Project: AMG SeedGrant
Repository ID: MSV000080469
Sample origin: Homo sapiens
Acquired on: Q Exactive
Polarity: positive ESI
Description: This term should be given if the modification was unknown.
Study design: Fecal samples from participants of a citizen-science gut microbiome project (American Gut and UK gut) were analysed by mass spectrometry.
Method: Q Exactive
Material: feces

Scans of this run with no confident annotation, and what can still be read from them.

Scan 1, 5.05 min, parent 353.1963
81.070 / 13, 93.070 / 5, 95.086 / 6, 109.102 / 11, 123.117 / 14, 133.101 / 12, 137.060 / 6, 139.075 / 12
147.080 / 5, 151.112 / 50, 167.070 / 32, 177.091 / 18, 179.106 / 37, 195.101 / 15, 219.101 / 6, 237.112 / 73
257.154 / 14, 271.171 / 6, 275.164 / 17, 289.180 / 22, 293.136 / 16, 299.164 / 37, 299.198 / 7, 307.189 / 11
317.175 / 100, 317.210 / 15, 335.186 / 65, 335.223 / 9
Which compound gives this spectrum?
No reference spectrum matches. Formula: undetermined. By mass alone: 151.112 C10H15O+, 133.101 C10H13+, 123.117 C9H15+, 109.102 C8H13+, 95.086 C7H11+, 93.070 C7H9+, 81.070 C6H9+.

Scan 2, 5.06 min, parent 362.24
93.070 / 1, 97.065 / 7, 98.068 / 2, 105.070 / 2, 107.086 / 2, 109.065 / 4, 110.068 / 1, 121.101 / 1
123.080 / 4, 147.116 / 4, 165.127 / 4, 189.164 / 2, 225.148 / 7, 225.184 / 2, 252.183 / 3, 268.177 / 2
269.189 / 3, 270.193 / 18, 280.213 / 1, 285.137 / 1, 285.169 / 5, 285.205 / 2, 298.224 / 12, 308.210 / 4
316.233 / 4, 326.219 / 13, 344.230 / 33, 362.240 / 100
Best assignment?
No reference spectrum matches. Formula: undetermined. By mass alone: 165.127 C11H17O+, 147.116 C11H15+, 123.080 C8H11O+, 109.065 C7H9O+, 107.086 C8H11+, 105.070 C8H9+, 97.065 C6H9O+.

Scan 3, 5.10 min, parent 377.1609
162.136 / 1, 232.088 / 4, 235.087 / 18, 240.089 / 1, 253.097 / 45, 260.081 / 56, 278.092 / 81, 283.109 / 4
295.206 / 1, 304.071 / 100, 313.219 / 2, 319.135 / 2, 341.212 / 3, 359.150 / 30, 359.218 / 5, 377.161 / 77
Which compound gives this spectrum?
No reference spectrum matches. Formula: undetermined.

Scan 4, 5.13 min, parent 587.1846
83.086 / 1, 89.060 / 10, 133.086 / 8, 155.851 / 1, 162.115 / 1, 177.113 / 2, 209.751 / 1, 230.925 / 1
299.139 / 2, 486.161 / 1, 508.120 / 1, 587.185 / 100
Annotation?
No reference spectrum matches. Formula: undetermined. By mass alone: 133.086 C6H13O3+, 89.060 C4H9O2+. Possible markers: 133.086 (polyethylene glycol unit), 89.060 (polyethylene glycol unit).

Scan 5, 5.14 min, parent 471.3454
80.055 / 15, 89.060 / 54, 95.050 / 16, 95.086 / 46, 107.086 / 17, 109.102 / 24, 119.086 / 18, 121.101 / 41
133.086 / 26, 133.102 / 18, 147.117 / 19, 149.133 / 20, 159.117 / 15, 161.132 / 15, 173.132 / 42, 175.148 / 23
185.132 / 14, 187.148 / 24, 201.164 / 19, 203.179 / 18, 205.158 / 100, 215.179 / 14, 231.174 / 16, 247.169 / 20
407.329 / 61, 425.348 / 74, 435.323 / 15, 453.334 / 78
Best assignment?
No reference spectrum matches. Formula: undetermined. By mass alone: 173.132 C13H17+, 161.132 C12H17+, 159.117 C12H15+, 149.133 C11H17+, 147.117 C11H15+, 133.102 C10H13+, 133.086 C6H13O3+, 121.101 C9H13+, 119.086 C9H11+, 109.102 C8H13+, 107.086 C8H11+, 95.086 C7H11+, 95.050 C6H7O+, 89.060 C4H9O2+. Possible markers: 133.086 (polyethylene glycol unit), 89.060 (polyethylene glycol unit).

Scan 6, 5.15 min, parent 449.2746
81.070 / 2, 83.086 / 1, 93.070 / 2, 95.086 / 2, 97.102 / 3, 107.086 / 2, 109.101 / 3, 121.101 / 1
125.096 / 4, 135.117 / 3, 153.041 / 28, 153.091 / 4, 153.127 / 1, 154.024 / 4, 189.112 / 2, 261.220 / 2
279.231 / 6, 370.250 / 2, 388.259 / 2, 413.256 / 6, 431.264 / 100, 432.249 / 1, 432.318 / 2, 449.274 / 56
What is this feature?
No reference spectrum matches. Formula: undetermined.

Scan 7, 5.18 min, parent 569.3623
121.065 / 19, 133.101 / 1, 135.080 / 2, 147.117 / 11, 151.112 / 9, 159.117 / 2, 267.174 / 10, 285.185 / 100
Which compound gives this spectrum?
Possibly a dimer of the ion at 285.185. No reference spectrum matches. Formula: undetermined. By mass alone: 151.112 C10H15O+, 147.117 C11H15+, 121.065 C8H9O+.

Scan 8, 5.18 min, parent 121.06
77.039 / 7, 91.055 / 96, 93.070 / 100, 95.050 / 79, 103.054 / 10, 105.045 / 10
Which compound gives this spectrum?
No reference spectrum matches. Formula: undetermined.

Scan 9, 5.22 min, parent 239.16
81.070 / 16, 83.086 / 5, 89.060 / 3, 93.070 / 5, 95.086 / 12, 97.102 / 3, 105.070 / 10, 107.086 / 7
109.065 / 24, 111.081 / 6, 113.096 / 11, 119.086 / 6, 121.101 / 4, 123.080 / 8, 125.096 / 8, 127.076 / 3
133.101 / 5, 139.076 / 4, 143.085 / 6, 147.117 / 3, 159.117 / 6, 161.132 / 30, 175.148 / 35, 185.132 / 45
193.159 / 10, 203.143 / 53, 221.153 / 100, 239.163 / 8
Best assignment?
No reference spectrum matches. Formula: undetermined. By mass alone: 93.070 C7H9+, 81.070 C6H9+.

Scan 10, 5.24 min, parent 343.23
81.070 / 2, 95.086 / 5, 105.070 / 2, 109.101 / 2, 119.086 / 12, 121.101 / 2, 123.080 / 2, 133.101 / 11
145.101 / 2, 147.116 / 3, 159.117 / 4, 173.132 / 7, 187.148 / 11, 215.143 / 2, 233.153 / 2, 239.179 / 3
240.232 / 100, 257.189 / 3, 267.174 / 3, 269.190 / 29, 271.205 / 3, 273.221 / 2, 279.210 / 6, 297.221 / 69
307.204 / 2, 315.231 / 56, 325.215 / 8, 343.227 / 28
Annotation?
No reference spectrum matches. Formula: undetermined. By mass alone: 133.101 C10H13+, 119.086 C9H11+.

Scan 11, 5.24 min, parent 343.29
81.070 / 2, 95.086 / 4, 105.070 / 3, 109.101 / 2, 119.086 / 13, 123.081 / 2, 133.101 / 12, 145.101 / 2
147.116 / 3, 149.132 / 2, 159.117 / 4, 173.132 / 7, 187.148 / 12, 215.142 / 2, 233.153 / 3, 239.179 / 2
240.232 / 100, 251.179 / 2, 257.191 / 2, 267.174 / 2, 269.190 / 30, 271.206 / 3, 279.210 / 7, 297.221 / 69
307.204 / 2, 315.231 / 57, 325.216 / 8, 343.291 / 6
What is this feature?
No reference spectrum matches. Formula: undetermined. By mass alone: 133.101 C10H13+, 119.086 C9H11+.

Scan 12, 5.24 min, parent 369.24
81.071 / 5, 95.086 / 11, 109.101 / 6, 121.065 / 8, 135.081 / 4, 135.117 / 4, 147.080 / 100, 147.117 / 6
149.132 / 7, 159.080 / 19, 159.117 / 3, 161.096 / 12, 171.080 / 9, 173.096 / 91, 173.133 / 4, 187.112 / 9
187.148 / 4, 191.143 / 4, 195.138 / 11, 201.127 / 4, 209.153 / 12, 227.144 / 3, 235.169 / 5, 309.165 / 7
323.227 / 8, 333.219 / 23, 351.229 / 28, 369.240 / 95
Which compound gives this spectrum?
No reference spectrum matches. Formula: undetermined. By mass alone: 149.132 C11H17+, 147.117 C11H15+, 121.065 C8H9O+, 109.101 C8H13+, 95.086 C7H11+.

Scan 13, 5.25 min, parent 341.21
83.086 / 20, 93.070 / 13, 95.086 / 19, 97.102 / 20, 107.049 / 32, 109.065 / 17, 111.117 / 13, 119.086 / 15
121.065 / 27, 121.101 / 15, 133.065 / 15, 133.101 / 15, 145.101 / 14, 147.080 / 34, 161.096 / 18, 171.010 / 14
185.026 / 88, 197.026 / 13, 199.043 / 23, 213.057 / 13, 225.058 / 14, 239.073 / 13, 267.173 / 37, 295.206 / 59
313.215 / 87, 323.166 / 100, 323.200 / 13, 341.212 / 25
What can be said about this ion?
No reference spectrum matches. Formula: undetermined. By mass alone: 145.101 C11H13+, 133.101 C10H13+, 121.101 C9H13+, 121.065 C8H9O+, 119.086 C9H11+, 111.117 C8H15+, 109.065 C7H9O+, 107.049 C7H7O+, 97.102 C7H13+, 95.086 C7H11+, 93.070 C7H9+, 83.086 C6H11+.

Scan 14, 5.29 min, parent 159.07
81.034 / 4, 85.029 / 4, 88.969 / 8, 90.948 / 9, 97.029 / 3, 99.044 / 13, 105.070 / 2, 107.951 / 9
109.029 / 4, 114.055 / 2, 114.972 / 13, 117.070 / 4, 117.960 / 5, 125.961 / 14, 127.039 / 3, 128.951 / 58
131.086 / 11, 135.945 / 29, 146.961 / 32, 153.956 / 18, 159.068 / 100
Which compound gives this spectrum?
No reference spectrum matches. Formula: undetermined. By mass alone: 117.070 C9H9+.

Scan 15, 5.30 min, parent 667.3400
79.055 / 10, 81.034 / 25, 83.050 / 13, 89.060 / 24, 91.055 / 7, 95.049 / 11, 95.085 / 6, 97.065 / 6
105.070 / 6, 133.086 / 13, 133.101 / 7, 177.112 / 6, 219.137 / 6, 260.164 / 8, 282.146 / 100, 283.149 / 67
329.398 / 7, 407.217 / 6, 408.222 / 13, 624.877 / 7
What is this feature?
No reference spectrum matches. Formula: undetermined. By mass alone: 133.101 C10H13+, 133.086 C6H13O3+, 105.070 C8H9+, 97.065 C6H9O+, 95.085 C7H11+, 95.049 C6H7O+, 91.055 C7H7+, 89.060 C4H9O2+, 83.050 C5H7O+, 81.034 C5H5O+, 79.055 C6H7+. Possible markers: 89.060 (polyethylene glycol unit).

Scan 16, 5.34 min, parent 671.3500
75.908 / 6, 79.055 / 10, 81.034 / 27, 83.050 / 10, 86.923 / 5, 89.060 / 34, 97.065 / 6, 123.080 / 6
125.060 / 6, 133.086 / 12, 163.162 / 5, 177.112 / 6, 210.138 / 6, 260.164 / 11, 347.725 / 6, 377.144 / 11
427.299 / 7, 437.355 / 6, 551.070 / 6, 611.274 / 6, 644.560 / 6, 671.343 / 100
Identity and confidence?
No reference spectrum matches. Formula: undetermined. By mass alone: 133.086 C6H13O3+, 125.060 C7H9O2+, 97.065 C6H9O+, 89.060 C4H9O2+, 83.050 C5H7O+, 81.034 C5H5O+, 79.055 C6H7+. Possible markers: 133.086 (polyethylene glycol unit), 89.060 (polyethylene glycol unit).

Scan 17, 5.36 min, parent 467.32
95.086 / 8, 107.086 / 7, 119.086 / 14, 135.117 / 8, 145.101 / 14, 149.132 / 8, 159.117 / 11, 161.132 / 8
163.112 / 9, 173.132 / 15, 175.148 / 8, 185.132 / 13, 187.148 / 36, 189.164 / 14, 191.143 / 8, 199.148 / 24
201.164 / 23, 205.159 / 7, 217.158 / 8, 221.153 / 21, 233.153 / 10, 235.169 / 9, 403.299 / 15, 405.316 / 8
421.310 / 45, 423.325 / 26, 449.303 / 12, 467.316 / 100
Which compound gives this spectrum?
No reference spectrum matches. Formula: undetermined. By mass alone: 173.132 C13H17+, 163.112 C11H15O+, 161.132 C12H17+, 159.117 C12H15+, 149.132 C11H17+, 145.101 C11H13+, 135.117 C10H15+, 119.086 C9H11+, 107.086 C8H11+, 95.086 C7H11+.

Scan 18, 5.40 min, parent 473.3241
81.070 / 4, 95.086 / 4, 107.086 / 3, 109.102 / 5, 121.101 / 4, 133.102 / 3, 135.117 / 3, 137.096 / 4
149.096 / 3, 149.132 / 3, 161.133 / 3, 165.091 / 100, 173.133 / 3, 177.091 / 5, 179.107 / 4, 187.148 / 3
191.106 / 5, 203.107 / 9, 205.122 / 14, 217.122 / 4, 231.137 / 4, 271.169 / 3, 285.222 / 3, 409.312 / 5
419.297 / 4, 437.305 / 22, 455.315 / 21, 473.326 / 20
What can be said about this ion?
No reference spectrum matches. Formula: undetermined.

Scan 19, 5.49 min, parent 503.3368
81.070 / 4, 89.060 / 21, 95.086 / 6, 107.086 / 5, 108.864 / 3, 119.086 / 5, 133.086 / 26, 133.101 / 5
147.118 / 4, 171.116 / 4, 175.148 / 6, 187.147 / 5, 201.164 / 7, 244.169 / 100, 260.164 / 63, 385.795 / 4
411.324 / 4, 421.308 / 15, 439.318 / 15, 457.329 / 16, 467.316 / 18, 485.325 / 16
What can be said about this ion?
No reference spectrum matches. Formula: undetermined. By mass alone: 133.086 C6H13O3+, 119.086 C9H11+. Possible markers: 133.086 (polyethylene glycol unit).
